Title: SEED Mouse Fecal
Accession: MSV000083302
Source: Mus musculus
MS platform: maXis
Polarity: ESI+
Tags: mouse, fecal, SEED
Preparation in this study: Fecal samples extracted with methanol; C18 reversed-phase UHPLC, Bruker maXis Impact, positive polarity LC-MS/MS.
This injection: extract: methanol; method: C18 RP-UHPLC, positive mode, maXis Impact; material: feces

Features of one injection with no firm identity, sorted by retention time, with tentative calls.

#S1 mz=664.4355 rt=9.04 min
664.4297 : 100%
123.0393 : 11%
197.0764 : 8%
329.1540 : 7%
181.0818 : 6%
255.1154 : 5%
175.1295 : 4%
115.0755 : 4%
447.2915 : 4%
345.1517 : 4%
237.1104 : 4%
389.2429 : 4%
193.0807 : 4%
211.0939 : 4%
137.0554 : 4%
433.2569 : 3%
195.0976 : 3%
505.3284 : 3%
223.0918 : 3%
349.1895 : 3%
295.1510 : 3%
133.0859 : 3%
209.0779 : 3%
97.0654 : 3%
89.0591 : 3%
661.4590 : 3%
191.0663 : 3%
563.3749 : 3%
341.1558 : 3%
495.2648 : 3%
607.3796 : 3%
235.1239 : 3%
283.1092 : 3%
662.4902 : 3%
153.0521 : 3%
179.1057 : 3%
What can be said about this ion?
Tentative composition C30H66NO12S+. The call may need more than this one scan.

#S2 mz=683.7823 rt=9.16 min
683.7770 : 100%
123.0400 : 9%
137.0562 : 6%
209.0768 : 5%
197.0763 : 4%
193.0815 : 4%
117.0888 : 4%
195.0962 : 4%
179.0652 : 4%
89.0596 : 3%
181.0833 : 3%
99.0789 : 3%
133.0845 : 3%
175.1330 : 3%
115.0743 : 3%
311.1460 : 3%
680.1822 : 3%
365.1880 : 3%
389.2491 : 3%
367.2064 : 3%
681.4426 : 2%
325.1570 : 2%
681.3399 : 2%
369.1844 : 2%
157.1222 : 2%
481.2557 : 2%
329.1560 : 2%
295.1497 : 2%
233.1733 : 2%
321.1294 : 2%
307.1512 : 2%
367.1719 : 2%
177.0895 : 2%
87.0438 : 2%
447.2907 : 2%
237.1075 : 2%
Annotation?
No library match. Formula: undetermined. By mass alone: 89.0596 C4H9O2+, 87.0438 C4H7O2+.

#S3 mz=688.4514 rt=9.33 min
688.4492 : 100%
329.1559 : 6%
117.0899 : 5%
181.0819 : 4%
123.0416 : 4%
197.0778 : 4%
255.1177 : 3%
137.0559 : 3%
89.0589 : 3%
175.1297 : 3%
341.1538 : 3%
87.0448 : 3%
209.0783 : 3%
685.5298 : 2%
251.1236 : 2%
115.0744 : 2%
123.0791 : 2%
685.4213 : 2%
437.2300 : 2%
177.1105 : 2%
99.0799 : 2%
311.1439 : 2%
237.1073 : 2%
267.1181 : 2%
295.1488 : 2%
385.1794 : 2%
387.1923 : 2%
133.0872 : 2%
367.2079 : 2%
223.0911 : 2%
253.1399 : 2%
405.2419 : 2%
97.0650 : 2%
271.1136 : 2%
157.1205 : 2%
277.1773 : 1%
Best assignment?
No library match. Formula: undetermined. By mass alone: 89.0589 C4H9O2+, 87.0448 C4H7O2+.

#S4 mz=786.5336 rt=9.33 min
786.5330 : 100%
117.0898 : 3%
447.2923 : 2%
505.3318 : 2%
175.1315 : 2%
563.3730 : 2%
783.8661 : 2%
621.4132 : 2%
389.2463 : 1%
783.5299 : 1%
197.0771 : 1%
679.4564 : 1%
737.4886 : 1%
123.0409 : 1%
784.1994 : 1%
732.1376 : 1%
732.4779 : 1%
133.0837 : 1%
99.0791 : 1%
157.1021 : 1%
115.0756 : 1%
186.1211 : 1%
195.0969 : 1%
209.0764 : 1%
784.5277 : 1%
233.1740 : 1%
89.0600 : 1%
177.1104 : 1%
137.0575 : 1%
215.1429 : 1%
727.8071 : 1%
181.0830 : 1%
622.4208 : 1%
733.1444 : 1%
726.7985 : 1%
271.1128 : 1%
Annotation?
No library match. Formula: undetermined. By mass alone: 157.1021 C12H13+, 89.0600 C4H9O2+.

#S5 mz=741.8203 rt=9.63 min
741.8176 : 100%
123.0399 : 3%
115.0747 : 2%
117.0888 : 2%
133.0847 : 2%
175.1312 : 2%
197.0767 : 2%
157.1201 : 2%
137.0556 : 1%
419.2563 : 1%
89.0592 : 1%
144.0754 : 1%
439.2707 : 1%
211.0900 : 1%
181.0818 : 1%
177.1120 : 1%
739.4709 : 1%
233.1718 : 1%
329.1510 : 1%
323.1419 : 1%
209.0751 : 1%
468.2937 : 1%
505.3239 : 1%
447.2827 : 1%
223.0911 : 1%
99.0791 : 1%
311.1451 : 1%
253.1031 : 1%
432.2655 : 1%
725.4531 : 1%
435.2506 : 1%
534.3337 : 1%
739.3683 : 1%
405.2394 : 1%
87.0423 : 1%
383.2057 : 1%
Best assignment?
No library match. Formula: undetermined. By mass alone: 144.0754 C5H10N3O2+, 89.0592 C4H9O2+.

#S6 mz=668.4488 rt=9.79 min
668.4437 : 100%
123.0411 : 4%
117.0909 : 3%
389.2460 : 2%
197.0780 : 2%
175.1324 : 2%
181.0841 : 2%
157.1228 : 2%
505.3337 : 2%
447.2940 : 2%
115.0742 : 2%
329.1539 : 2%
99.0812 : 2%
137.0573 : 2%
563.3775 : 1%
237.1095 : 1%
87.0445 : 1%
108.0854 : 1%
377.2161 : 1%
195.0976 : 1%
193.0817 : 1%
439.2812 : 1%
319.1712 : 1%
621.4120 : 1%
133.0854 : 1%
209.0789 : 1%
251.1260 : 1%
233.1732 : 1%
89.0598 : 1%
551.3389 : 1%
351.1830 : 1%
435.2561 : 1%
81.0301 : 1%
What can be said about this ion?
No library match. Formula: undetermined. By mass alone: 89.0598 C4H9O2+, 87.0445 C4H7O2+.

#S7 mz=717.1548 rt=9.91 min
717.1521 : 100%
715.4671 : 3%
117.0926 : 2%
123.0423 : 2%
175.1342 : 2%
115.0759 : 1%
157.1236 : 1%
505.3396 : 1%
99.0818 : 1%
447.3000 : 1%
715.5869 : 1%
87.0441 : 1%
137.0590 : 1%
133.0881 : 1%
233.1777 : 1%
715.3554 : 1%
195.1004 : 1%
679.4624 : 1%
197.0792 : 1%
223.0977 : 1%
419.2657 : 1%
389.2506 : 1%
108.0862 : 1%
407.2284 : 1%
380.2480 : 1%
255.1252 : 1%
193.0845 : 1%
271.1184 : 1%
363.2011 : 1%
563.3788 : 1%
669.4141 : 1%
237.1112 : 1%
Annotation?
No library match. Formula: undetermined. By mass alone: 157.1236 C9H17O2+, 99.0818 C6H11O+, 87.0441 C4H7O2+.

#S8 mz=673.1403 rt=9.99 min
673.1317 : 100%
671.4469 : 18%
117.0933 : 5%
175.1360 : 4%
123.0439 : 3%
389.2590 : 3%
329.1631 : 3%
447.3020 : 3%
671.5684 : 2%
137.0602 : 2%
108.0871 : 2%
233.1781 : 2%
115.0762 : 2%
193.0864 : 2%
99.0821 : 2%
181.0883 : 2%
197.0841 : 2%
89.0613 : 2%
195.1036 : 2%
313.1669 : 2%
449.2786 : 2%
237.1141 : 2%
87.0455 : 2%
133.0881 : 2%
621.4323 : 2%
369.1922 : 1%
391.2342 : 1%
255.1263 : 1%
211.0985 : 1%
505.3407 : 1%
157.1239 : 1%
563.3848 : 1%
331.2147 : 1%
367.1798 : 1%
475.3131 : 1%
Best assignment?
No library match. Formula: undetermined. By mass alone: 157.1239 C9H17O2+, 87.0455 C4H7O2+.

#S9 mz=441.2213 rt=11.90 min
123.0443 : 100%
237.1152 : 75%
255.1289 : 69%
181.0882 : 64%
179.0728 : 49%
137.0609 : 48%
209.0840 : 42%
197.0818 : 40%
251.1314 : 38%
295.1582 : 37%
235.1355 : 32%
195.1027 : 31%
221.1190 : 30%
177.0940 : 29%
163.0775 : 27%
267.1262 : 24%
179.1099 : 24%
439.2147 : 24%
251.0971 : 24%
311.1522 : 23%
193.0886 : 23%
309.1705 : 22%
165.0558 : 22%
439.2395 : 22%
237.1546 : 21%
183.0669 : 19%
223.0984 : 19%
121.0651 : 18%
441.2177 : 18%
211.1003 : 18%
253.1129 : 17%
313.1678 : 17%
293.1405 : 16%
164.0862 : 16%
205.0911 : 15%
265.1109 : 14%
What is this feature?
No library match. Formula candidates: C25H33N2O3S+ (96% of fragment height).

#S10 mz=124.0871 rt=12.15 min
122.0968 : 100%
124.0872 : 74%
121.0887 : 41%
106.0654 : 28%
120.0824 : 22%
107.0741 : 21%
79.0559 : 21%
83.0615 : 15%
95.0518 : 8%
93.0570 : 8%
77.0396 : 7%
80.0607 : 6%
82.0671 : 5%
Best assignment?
Composition C6H10N3+; not identified further. A better scan would help confirm this. Some main peaks are unassigned, so the spectrum may be mixed.

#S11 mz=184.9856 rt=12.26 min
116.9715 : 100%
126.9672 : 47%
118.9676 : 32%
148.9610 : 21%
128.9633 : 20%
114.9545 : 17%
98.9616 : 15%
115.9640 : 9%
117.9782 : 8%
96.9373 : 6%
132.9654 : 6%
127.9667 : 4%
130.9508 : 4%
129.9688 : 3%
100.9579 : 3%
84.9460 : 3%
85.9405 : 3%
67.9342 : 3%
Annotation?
Reads as inorganic or metal-containing ion. Confidence 0.80.

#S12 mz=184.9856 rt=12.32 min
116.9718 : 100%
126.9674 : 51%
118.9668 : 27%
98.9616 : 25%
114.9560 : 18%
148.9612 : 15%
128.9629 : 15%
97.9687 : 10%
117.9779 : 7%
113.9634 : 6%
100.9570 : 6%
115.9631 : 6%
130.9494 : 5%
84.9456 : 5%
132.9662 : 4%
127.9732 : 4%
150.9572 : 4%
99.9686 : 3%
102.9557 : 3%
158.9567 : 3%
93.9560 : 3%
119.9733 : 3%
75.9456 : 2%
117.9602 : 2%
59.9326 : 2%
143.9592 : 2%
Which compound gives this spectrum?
Reads as inorganic or metal-containing ion. Confidence 0.80.

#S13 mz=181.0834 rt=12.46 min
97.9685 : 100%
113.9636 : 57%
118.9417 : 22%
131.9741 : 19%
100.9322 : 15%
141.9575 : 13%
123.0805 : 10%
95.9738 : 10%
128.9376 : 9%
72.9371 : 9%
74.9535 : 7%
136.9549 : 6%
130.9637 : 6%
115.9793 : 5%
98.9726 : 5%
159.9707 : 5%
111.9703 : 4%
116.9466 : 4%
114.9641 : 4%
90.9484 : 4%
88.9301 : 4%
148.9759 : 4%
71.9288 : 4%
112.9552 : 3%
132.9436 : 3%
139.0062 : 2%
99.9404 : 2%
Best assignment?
Reads as inorganic or metal-containing ion. Confidence 0.80.

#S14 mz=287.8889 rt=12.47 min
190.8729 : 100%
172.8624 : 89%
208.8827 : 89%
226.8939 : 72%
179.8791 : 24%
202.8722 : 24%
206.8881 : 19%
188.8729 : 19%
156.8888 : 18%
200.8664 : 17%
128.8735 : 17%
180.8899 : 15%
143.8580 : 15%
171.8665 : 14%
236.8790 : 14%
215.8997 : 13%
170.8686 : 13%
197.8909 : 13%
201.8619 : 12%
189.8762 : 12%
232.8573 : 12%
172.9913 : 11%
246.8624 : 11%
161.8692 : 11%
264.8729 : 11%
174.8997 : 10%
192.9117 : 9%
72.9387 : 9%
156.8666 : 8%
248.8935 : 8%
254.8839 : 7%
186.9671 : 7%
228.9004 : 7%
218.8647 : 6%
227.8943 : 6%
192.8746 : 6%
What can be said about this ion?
Reads as inorganic or metal-containing ion. Confidence 0.80.

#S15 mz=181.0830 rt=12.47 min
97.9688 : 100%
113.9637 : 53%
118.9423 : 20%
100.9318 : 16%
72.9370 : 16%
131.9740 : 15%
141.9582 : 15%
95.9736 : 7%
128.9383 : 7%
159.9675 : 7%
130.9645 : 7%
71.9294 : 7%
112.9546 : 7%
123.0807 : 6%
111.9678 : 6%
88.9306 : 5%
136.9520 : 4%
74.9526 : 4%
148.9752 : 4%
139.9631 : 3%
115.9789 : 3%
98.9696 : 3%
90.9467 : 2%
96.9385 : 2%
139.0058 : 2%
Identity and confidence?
Reads as inorganic or metal-containing ion. Confidence 0.80.

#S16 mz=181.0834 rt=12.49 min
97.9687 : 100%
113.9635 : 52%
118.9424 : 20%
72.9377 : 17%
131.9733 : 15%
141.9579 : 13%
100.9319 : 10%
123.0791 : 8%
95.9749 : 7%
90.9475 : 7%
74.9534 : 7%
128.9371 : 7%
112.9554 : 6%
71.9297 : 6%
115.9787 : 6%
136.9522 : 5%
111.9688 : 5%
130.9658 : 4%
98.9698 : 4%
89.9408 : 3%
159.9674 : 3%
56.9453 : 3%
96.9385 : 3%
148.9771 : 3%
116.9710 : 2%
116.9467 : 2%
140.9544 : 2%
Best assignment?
Reads as inorganic or metal-containing ion. Confidence 0.80.
